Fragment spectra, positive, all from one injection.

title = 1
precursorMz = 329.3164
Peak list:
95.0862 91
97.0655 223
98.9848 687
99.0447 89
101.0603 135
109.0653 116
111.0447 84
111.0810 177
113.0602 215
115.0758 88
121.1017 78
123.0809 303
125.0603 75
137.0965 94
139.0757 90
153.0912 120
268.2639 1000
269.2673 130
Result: Likely formula C19H40N2O2 ([M+H]+, ion C19H41N2O2+). (p = 0.84). RT 591 s.
Assigned peaks: 268.2639 C17H34NO+ (loss of C2H7NO); 153.0912 C9H13O2+; 139.0757 C8H11O2+; 137.0965 C9H13O+; 125.0603 C7H9O2+; 123.0809 C8H11O+; 121.1017 C9H13+; 115.0758 C6H11O2+; 113.0602 C6H9O2+; 111.0810 C7H11O+; 111.0447 C6H7O2+; 109.0653 C7H9O+; 101.0603 C5H9O2+; 99.0447 C5H7O2+; 97.0655 C6H9O+; 95.0862 C7H11+

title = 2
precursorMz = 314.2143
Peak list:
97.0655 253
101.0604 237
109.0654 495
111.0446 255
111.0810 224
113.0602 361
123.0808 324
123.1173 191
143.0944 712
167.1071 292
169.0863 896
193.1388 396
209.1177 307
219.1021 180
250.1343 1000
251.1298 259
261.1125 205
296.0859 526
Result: By mass alone: 123.1173 C9H15+, 113.0602 C6H9O2+, 111.0810 C7H11O+, 111.0446 C6H7O2+, 109.0654 C7H9O+, 101.0604 C5H9O2+, 97.0655 C6H9O+. RT 591 s.

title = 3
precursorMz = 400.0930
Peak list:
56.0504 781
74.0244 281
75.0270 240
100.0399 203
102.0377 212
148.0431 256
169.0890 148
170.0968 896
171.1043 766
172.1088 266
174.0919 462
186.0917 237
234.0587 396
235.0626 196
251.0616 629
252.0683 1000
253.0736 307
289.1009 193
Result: By mass alone: 100.0399 C4H6NO2+, 74.0244 C2H4NO2+, 56.0504 C3H6N+. RT 591 s.

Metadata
Source given for the study: environmental samples
Method: amino acid targeted analysis
Material: fracking fluid
Dataset: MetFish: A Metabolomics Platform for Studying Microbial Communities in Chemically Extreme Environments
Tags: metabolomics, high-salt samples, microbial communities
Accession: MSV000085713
